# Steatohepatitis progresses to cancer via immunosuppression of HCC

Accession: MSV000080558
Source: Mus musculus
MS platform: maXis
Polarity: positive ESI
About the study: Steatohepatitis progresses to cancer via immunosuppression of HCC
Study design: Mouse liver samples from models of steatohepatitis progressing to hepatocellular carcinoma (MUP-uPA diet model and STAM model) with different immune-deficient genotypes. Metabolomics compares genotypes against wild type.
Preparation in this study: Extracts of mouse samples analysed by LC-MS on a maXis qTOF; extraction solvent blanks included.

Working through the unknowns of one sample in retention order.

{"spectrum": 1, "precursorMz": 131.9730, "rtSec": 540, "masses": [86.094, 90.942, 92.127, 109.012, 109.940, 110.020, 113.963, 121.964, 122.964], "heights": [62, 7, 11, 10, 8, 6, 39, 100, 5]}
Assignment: Likely inorganic or metal-containing ion. This scan alone may not settle the call. Confidence 0.78.

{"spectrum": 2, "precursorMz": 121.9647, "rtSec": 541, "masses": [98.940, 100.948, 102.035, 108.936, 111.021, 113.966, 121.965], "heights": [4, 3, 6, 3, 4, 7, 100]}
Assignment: Likely inorganic or metal-containing ion. Confidence 0.65.

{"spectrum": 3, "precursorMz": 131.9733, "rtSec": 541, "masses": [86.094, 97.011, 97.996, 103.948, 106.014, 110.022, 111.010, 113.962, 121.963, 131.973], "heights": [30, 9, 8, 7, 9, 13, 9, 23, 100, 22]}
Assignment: Likely inorganic or metal-containing ion. This scan alone may not settle the call. Confidence 0.73.

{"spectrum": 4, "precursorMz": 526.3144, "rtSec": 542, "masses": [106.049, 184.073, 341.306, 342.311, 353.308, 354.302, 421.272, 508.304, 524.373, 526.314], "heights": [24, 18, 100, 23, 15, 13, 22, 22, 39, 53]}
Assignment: Ion formula C24H49NO9P+; adduct and structure open. This scan alone may not settle the call.

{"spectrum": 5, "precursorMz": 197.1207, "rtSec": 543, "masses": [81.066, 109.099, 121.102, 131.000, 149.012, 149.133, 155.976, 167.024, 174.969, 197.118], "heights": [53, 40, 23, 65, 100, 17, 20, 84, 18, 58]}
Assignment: No formula scored well. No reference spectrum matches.

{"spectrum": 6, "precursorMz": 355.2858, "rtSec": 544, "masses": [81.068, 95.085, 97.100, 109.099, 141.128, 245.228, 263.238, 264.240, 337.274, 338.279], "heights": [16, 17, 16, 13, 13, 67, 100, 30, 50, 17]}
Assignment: Ion formula C21H39O4+; adduct and structure open.

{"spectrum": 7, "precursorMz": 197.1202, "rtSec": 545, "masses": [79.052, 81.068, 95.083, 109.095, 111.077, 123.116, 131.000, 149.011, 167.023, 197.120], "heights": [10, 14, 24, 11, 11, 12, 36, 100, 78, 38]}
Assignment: No formula scored well. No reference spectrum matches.

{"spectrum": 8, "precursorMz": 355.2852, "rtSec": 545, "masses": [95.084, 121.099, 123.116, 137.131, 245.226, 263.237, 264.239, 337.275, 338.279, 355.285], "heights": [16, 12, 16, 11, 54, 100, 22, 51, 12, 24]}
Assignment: Ion formula C21H39O4+; adduct and structure open.
